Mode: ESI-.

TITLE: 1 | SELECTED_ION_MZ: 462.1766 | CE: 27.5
  mass: 59.014; y: 14
  mass: 135.045; y: 14
  mass: 162.056; y: 999; assignment: C9H8NO2-
  mass: 163.060; y: 29
  mass: 285.099; y: 10
  mass: 300.124; y: 669; assignment: C17H18NO4- loss of C6H10O5
  mass: 301.127; y: 43
  mass: 343.046; y: 18
  mass: 373.057; y: 13
  mass: 462.177; y: 76; assignment: C23H28NO9- precursor
END
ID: Ion formula probably C23H28NO9-. Estimated probability 0.86.
Chance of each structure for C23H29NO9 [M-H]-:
COc1ccc(CC2NCCc3cc(OC4OC(CO)C(O)C(O)C4O)c(O)cc32)cc1O (in silico) 0.07
CN1CCc2cc(O)c(O)cc2C1Cc1ccc(OC2OC(CO)C(O)C(O)C2O)c(O)c1 0.05
other 0.88

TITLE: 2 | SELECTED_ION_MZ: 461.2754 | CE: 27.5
  mass: 59.014; y: 999; assignment: C2H3O2-
  mass: 61.988; y: 39
  mass: 71.014; y: 87; assignment: C3H3O2-
  mass: 85.029; y: 48; assignment: C4H5O2-
  mass: 89.024; y: 39
  mass: 91.040; y: 86; assignment: C3H7O3-
  mass: 101.024; y: 51; assignment: C4H5O3-
  mass: 113.024; y: 55; assignment: C5H5O3-
  mass: 211.134; y: 48; assignment: C12H19O3-
  mass: 285.041; y: 51
  mass: 309.207; y: 83; assignment: C18H29O4- loss of C5H12O5
  mass: 327.217; y: 293; assignment: C18H31O5- loss of C5H10O4
  mass: 401.255; y: 49; assignment: C21H37O7- loss of C2H4O2
  mass: 419.266; y: 44; assignment: C21H39O8- loss of C2H2O
END
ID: Ion formula probably C23H41O9-. Estimated probability 0.75.

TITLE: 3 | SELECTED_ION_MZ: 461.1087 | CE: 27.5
  mass: 59.014; y: 35
  mass: 163.004; y: 35
  mass: 284.033; y: 36
  mass: 285.040; y: 94; assignment: C15H9O6- loss of C7H12O5
  mass: 297.040; y: 167; assignment: C16H9O6- loss of C6H12O5
  mass: 298.048; y: 999; assignment: C16H10O6-•
  mass: 299.052; y: 64
  mass: 309.040; y: 35
  mass: 313.071; y: 47; assignment: C17H13O6- loss of C5H8O5
  mass: 326.043; y: 36
  mass: 341.066; y: 933; assignment: C18H13O7- loss of C4H8O4
  mass: 342.070; y: 59
  mass: 371.077; y: 140; assignment: C19H15O8- loss of C3H6O3
  mass: 461.109; y: 536; assignment: C22H21O11- precursor
END
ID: [M-H]- of C22H22O11; probably Swertiajaponin, COc1cc2oc(-c3ccc(O)c(O)c3)cc(=O)c2c(O)c1C1OC(CO)C(O)C(O)C1O or a near isomer. Estimated probability 0.78.

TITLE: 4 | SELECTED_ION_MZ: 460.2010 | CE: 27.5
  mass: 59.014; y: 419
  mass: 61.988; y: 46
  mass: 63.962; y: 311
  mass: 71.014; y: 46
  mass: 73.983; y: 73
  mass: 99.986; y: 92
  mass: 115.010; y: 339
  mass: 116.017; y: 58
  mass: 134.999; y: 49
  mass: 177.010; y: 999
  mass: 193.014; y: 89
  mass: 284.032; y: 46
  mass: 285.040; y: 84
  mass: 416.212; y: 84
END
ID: Formula candidates: C21H34NO8S- 0.86. The first would be C21H35NO8S as [M-H]-. If C21H34NO8S-: fragment formulas: 416.212 C20H34NO6S-, 193.014 C9H5O5-, 116.017 C4H6NOS-, 99.986 C3H2NOS-, 71.014 C3H3O2-, 59.014 C2H3O2-.

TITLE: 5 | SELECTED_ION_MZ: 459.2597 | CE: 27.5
  mass: 59.014; y: 999; assignment: C2H3O2-
  mass: 71.014; y: 201; assignment: C3H3O2-
  mass: 73.029; y: 61; assignment: C3H5O2-
  mass: 85.029; y: 94; assignment: C4H5O2-
  mass: 89.024; y: 50; assignment: C3H5O3-
  mass: 101.024; y: 114; assignment: C4H5O3-
  mass: 113.024; y: 81; assignment: C5H5O3-
  mass: 161.046; y: 116; assignment: C6H9O5-
  mass: 249.060; y: 38
  mass: 255.066; y: 46
  mass: 279.160; y: 107; assignment: C16H23O4- loss of C7H16O5
  mass: 308.077; y: 38
  mass: 309.080; y: 86
  mass: 417.249; y: 146; assignment: C21H37O8- loss of C2H2O
END
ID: Ion C23H39O9-, likely [M-H]- of C23H40O9; structure open. Estimated probability 0.72.

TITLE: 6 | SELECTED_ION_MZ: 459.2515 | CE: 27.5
  mass: 59.014; y: 21
  mass: 78.959; y: 64; assignment: O3P-
  mass: 125.001; y: 31
  mass: 152.996; y: 22
  mass: 181.027; y: 16
  mass: 199.038; y: 37
  mass: 277.217; y: 999; assignment: C18H29O2- loss of C5H11O5P
  mass: 278.220; y: 71
  mass: 459.251; y: 70; assignment: C23H40O7P- precursor
END
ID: Tentatively CCC=CCC=CCC=CCCCCCCCC(=O)OCC(O)COP(=O)(O)OCC or a related isomer (C23H41O7P, [M-H]-). Estimated probability 0.53.
Chance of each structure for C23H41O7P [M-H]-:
CCC=CCC=CCC=CCCCCCCCC(=O)OCC(O)COP(=O)(O)OCC 0.53
CCC=CCC=CCC=CCCCCCCCC(=O)OC(CO)COP(=O)(O)OCC (in silico) 0.03
other 0.44

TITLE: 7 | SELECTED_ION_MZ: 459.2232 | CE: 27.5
  mass: 59.014; y: 737; assignment: C2H3O2-
  mass: 71.014; y: 223; assignment: C3H3O2-
  mass: 73.029; y: 74; assignment: C3H5O2-
  mass: 89.024; y: 197; assignment: C3H5O3-
  mass: 99.045; y: 161; assignment: C5H7O2-
  mass: 101.024; y: 120; assignment: C4H5O3-
  mass: 113.024; y: 94; assignment: C5H5O3-
  mass: 119.035; y: 75; assignment: C4H7O4-
  mass: 254.058; y: 431
  mass: 255.066; y: 999
  mass: 279.160; y: 591; assignment: C16H23O4- loss of C6H12O6
  mass: 311.055; y: 70
  mass: 339.050; y: 127
  mass: 459.230; y: 149
END
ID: Ion formula probably C22H35O10-. Estimated probability 0.82.

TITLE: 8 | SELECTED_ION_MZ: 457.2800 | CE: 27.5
  mass: 59.014; y: 332; assignment: C2H3O2-
  mass: 71.014; y: 225; assignment: C3H3O2-
  mass: 87.009; y: 43; assignment: C3H3O3-
  mass: 89.024; y: 341; assignment: C3H5O3-
  mass: 101.024; y: 78; assignment: C4H5O3-
  mass: 113.024; y: 71; assignment: C5H5O3-
  mass: 119.035; y: 52; assignment: C4H7O4-
  mass: 143.035; y: 27
  mass: 161.044; y: 42
  mass: 179.056; y: 151; assignment: C6H11O6-
  mass: 207.175; y: 31
  mass: 277.217; y: 999; assignment: C18H29O2- loss of C6H12O6
  mass: 278.220; y: 74
  mass: 359.220; y: 51
END
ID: Ion formula probably C24H41O8-. Class: Fatty Acyls. Estimated probability 0.76.
Chance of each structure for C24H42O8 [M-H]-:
CCC=CCC=CCC=CCCCCCCCC(=O)OC(O)C(O)C(O)C(O)C(O)CO 0.45
other 0.55

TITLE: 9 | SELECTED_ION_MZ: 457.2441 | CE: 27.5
  mass: 59.014; y: 999; assignment: C2H3O2-
  mass: 61.988; y: 12
  mass: 96.960; y: 13
  mass: 174.993; y: 13
  mass: 217.003; y: 43
  mass: 311.223; y: 16
  mass: 374.994; y: 29
END
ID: Ion formula probably C23H37O9-. Estimated probability 0.81.

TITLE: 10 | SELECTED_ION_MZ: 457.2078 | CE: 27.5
  mass: 59.014; y: 999; assignment: C2H3O2-
  mass: 163.040; y: 14
  mass: 178.063; y: 13
  mass: 193.087; y: 25
END
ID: Ion C22H33O10-, likely [M-H]- of C22H34O10; structure open. Estimated probability 0.75.

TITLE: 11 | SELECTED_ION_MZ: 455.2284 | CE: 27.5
  mass: 59.014; y: 999; assignment: C2H3O2-
  mass: 60.017; y: 11
  mass: 61.988; y: 15
  mass: 96.960; y: 25
END
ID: Ion formula probably C23H35O9-. Estimated probability 0.67.
Chance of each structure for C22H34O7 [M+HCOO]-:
Forskolin, C=CC1(C)CC(=O)C2(O)C(C)(O1)C(OC(C)=O)C(O)C1C(C)(C)CCC(O)C12C 0.30
other 0.70

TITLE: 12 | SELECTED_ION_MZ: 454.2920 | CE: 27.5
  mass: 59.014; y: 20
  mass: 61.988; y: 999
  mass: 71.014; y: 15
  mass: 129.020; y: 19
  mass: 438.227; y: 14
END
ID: Formula candidates: C23H40N3O6- 0.74.

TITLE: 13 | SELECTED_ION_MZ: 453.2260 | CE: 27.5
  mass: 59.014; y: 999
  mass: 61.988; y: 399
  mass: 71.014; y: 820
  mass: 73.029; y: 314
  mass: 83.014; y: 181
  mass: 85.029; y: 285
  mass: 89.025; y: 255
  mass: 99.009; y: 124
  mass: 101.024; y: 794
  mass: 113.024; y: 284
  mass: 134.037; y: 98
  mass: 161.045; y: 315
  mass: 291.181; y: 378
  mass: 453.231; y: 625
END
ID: Fragments with one fitting formula: 113.024 C5H5O3-, 101.024 C4H5O3-, 99.009 C4H3O3-, 89.025 C3H5O3-, 85.029 C4H5O2-, 83.014 C4H3O2-, 73.029 C3H5O2-, 71.014 C3H3O2-, 59.014 C2H3O2-.

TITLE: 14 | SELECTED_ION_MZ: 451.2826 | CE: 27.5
  mass: 78.959; y: 134; assignment: O3P-
  mass: 110.985; y: 99; assignment: CH4O4P-
  mass: 167.011; y: 120; assignment: C4H8O5P-
  mass: 185.022; y: 22
  mass: 283.264; y: 999; assignment: C18H35O2- loss of C4H9O5P
  mass: 284.267; y: 60
  mass: 451.283; y: 268; assignment: C22H44O7P- precursor
END
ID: [M-H]- of C22H45O7P; probably CCCCCCCCCCCCCCCCCC(=O)OCC(O)COP(=O)(O)OC or a near isomer. Estimated probability 0.72.
Chance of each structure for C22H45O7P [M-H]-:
CCCCCCCCCCCCCCCCCC(=O)OCC(O)COP(=O)(O)OC 0.72
CCCCCCCCCCCCCCCCCC(=O)OC(CO)COP(=O)(O)OC (in silico) 0.03
other 0.25

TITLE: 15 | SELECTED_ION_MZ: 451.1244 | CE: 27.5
  mass: 57.034; y: 53; assignment: C3H5O-
  mass: 59.014; y: 39
  mass: 83.014; y: 85; assignment: C4H3O2-
  mass: 109.029; y: 60; assignment: C6H5O2-
  mass: 123.045; y: 78; assignment: C7H7O2-
  mass: 125.024; y: 413; assignment: C6H5O3-
  mass: 137.024; y: 999; assignment: C7H5O3-
  mass: 145.029; y: 31
  mass: 149.024; y: 55; assignment: C8H5O3-
  mass: 150.032; y: 96
  mass: 151.040; y: 225; assignment: C8H7O3-
  mass: 271.061; y: 95; assignment: C15H11O5- loss of C6H12O6
  mass: 289.073; y: 42; assignment: C15H13O6- loss of C6H10O5
  mass: 451.124; y: 205; assignment: C21H23O11- precursor
END
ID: Tentatively Catechin 3-O-glucose, OCC1OC(OC2Cc3c(O)cc(O)cc3OC2c2ccc(O)c(O)c2)C(O)C(O)C1O or a related isomer (C21H24O11, [M-H]-). Estimated probability 0.52.
Chance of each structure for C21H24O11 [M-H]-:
Catechin 3-O-glucose, OCC1OC(OC2Cc3c(O)cc(O)cc3OC2c2ccc(O)c(O)c2)C(O)C(O)C1O 0.52
OCC1OC(CO)(OC2Cc3c(O)cc(O)cc3OC2c2ccc(O)c(O)c2)C(O)C1O 0.03
other 0.45

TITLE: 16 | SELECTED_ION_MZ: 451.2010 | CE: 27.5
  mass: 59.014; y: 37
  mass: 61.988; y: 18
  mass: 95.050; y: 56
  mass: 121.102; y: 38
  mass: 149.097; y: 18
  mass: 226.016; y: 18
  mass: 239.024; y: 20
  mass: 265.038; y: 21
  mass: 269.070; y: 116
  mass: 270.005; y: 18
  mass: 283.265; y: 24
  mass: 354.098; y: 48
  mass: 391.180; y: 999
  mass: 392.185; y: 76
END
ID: Precursor loses C2H4O2 to 391.180. Fragments with one fitting formula: 95.050 C6H7O-.

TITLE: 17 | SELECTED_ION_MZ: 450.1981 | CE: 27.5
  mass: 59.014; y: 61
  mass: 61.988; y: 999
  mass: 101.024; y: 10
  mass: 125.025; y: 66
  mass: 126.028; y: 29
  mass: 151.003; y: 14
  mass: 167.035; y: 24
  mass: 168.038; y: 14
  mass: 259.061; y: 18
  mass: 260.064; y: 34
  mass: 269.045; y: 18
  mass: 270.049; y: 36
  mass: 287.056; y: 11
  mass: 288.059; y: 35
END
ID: Fragments with one fitting formula: 125.025 C6H5O3-, 59.014 C2H3O2-.

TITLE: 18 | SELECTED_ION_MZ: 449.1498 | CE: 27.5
  mass: 59.014; y: 19
  mass: 61.988; y: 39
  mass: 62.964; y: 208
  mass: 78.959; y: 520; assignment: O3P-
  mass: 80.975; y: 256; assignment: H2O3P-
  mass: 149.001; y: 125; assignment: C4H6O4P-
  mass: 179.011; y: 13
  mass: 205.159; y: 68; assignment: C14H21O-
  mass: 242.983; y: 46; assignment: C5H9O7P2-
  mass: 285.126; y: 17
  mass: 355.168; y: 162; assignment: C18H28O5P- loss of CH3O3P
  mass: 385.178; y: 230
  mass: 386.181; y: 12
  mass: 449.149; y: 999; assignment: C19H31O8P2- precursor
END
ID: Ion C19H31O8P2-, likely [M-H]- of C19H32O8P2; structure open. Estimated probability 0.72.

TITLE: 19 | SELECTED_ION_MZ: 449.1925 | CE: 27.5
  mass: 59.014; y: 93; assignment: C2H3O2-
  mass: 71.014; y: 47; assignment: C3H3O2-
  mass: 97.017; y: 39
  mass: 113.024; y: 31
  mass: 124.077; y: 362; assignment: C7H10NO-
  mass: 134.061; y: 32
  mass: 162.056; y: 70; assignment: C9H8NO2-
  mass: 163.064; y: 58
  mass: 178.051; y: 64; assignment: C9H8NO3-
  mass: 243.150; y: 50; assignment: C15H19N2O-
  mass: 287.140; y: 999; assignment: C16H19N2O3- loss of C6H10O5
  mass: 288.143; y: 61
  mass: 329.150; y: 150; assignment: C18H21N2O4- loss of C4H8O4
  mass: 449.193; y: 40; assignment: C22H29N2O8- precursor
END
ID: Ion C22H29N2O8-, likely [M-H]- of C22H30N2O8; structure open. Estimated probability 0.87.

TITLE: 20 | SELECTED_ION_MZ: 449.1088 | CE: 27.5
  mass: 59.014; y: 99; assignment: C2H3O2-
  mass: 63.024; y: 79; assignment: C5H3-
  mass: 65.003; y: 99; assignment: C4HO-
  mass: 83.014; y: 75; assignment: C4H3O2-
  mass: 107.014; y: 189
  mass: 125.024; y: 90; assignment: C6H5O3-
  mass: 135.045; y: 59; assignment: C8H7O2-
  mass: 151.004; y: 549
  mass: 152.011; y: 368; assignment: C7H4O4-•
  mass: 178.998; y: 315
  mass: 259.061; y: 55; assignment: C14H11O5- loss of C7H10O6
  mass: 269.045; y: 999; assignment: C15H9O5- loss of C6H12O6
  mass: 270.049; y: 64
  mass: 449.108; y: 766; assignment: C21H21O11- precursor
END
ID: Tentatively O=C1c2c(O)cc(O)cc2OC(c2ccc(O)cc2)C1OC1OC(CO)C(O)C(O)C1O or a related isomer (C21H22O11, [M-H]-). Class: Flavonoids. Estimated probability 0.51.
Chance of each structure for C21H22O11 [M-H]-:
O=C1c2c(O)cc(O)cc2OC(c2ccc(O)cc2)C1OC1OC(CO)C(O)C(O)C1O 0.38
other 0.62

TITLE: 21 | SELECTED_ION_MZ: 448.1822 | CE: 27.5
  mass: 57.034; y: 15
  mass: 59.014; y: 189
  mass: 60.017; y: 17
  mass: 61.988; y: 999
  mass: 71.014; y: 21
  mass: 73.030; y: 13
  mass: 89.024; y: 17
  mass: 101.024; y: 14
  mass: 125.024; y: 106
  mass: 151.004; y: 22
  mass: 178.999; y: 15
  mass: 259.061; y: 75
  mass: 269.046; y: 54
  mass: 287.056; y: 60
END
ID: Fragments with one fitting formula: 125.024 C6H5O3-, 59.014 C2H3O2-.

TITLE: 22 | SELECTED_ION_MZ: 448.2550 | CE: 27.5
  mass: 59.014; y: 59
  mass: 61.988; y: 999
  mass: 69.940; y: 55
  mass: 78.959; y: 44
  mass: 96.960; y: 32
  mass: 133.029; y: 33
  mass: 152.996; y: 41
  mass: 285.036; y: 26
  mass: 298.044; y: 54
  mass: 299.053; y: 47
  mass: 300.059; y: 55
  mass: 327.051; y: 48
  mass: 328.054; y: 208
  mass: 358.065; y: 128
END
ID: Fragments with one fitting formula: 59.014 C2H3O2-. Formula candidates: C21H38NO9- 0.13.

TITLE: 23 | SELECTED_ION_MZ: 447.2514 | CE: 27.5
  mass: 78.959; y: 47; assignment: O3P-
  mass: 110.985; y: 36
  mass: 167.012; y: 21
  mass: 185.022; y: 36
  mass: 279.233; y: 999; assignment: C18H31O2- loss of C4H9O5P
  mass: 280.236; y: 73
  mass: 447.251; y: 95; assignment: C22H40O7P- precursor
END
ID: Tentatively CCCCCC=CCC=CCCCCCCCC(=O)OCC(O)COP(=O)(O)OC or a related isomer (C22H41O7P, [M-H]-). Class: Glycerophospholipids. Estimated probability 0.56.
Chance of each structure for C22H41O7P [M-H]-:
CCCCCC=CCC=CCCCCCCCC(=O)OCC(O)COP(=O)(O)OC 0.56
CCCCCC=CCC=CCCCCCCCC(=O)OC(CO)COP(=O)(O)OC (in silico) 0.06
other 0.38

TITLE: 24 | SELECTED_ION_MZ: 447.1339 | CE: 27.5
  mass: 62.964; y: 12
  mass: 78.959; y: 335; assignment: O3P-
  mass: 96.969; y: 21; assignment: H2O4P-
  mass: 149.001; y: 163; assignment: C4H6O4P-
  mass: 158.926; y: 14
  mass: 179.011; y: 18; assignment: C5H8O5P-
  mass: 205.160; y: 15; assignment: C14H21O-
  mass: 297.041; y: 11
  mass: 299.057; y: 9
  mass: 327.050; y: 47
  mass: 357.061; y: 27
  mass: 417.124; y: 10
  mass: 431.102; y: 24; assignment: C18H25O8P2- loss of CH4
  mass: 447.134; y: 999; assignment: C19H29O8P2- precursor
END
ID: Ion formula probably C19H29O8P2-. Estimated probability 0.57.
Chance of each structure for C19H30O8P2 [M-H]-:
CC(C)(C)c1ccc(OP2(=O)OCC3(COP(=O)(O)OC3)CO2)c(C(C)(C)C)c1 0.47
other 0.53

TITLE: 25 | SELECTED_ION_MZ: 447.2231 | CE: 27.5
  mass: 59.014; y: 180; assignment: C2H3O2-
  mass: 71.014; y: 180; assignment: C3H3O2-
  mass: 101.024; y: 157; assignment: C4H5O3-
  mass: 108.022; y: 160; assignment: C6H4O2-•
  mass: 152.011; y: 150; assignment: C7H4O4-•
  mass: 165.128; y: 747; assignment: C11H17O-
  mass: 183.139; y: 627; assignment: C11H19O2-
  mass: 243.066; y: 886; assignment: C14H11O4-
  mass: 285.040; y: 145
  mass: 297.038; y: 168
  mass: 299.056; y: 207
  mass: 327.051; y: 834
  mass: 357.061; y: 359
  mass: 447.223; y: 999; assignment: C21H35O10- precursor
END
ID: Ion formula probably C21H35O10-. Estimated probability 0.57.

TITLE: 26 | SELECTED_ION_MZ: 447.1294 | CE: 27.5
  mass: 59.014; y: 118; assignment: C2H3O2-
  mass: 69.035; y: 555; assignment: C4H5O-
  mass: 79.019; y: 383; assignment: C5H3O-
  mass: 97.029; y: 302; assignment: C5H5O2-
  mass: 107.014; y: 706
  mass: 123.009; y: 157
  mass: 125.024; y: 518; assignment: C6H5O3-
  mass: 151.004; y: 769
  mass: 153.019; y: 175; assignment: C7H5O4-
  mass: 177.019; y: 127; assignment: C9H5O4-
  mass: 242.058; y: 999; assignment: C14H10O4-•
  mass: 243.066; y: 667; assignment: C14H11O4-
  mass: 327.051; y: 316; assignment: C17H11O7- loss of C5H12O3
  mass: 357.061; y: 140; assignment: C18H13O8- loss of C4H10O2
END
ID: Tentatively CC(=O)OC1C(Oc2ccc(O)cc2C(=O)OCc2ccccc2)OC(CO)C(O)C1O or a related isomer (C22H24O10, [M-H]-). Class: Organooxygen compounds. Estimated probability 0.52.

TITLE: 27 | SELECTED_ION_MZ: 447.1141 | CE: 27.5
  mass: 59.014; y: 142; assignment: C2H3O2-
  mass: 71.014; y: 83; assignment: C3H3O2-
  mass: 85.029; y: 67; assignment: C4H5O2-
  mass: 89.024; y: 34; assignment: C3H5O3-
  mass: 96.960; y: 21
  mass: 99.009; y: 37; assignment: C4H3O3-
  mass: 101.024; y: 37; assignment: C4H5O3-
  mass: 108.022; y: 393; assignment: C6H4O2-•
  mass: 109.030; y: 303; assignment: C6H5O2-
  mass: 113.024; y: 43; assignment: C5H5O3-
  mass: 135.045; y: 29; assignment: C8H7O2-
  mass: 152.011; y: 566; assignment: C7H4O4-•
  mass: 153.019; y: 501; assignment: C7H5O4-
  mass: 447.114; y: 999; assignment: C18H23O13- precursor
END
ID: Tentatively O=C(O)c1cc(OC2OC(CO)C(O)C(O)C2OC2OCC(O)(CO)C2O)ccc1O or a related isomer (C18H24O13, [M-H]-). Class: Organooxygen compounds. Estimated probability 0.62.
Chance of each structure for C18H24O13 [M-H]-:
O=C(O)c1cc(OC2OC(CO)C(O)C(O)C2OC2OCC(O)(CO)C2O)ccc1O 0.62
other 0.38

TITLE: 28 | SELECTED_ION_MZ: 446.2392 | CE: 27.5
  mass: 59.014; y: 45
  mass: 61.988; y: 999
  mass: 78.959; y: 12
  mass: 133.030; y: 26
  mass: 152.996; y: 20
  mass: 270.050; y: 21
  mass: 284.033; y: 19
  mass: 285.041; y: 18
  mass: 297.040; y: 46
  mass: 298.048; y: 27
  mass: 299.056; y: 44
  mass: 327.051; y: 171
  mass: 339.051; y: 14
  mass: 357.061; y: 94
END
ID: Formula candidates: C21H36NO9- 0.45.

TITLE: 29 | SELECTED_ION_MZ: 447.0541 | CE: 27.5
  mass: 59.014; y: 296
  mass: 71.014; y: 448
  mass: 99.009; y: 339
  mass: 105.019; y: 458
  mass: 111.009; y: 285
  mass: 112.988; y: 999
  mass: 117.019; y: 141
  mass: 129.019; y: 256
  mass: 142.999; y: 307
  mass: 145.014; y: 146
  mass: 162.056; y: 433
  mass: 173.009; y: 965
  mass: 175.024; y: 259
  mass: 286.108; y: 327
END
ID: Fragments with one fitting formula: 142.999 C5H3O5-, 129.019 C5H5O4-, 111.009 C5H3O3-, 105.019 C3H5O4-, 99.009 C4H3O3-, 71.014 C3H3O2-, 59.014 C2H3O2-. Formula candidates: C15H15N2O14- 0.10.

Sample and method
Species named by the depositors: Erythrina variegata
Acquired on: Q Exactive
Study: Reference metabolome of Erythrina variegata, several tissues, redundant spectra removed
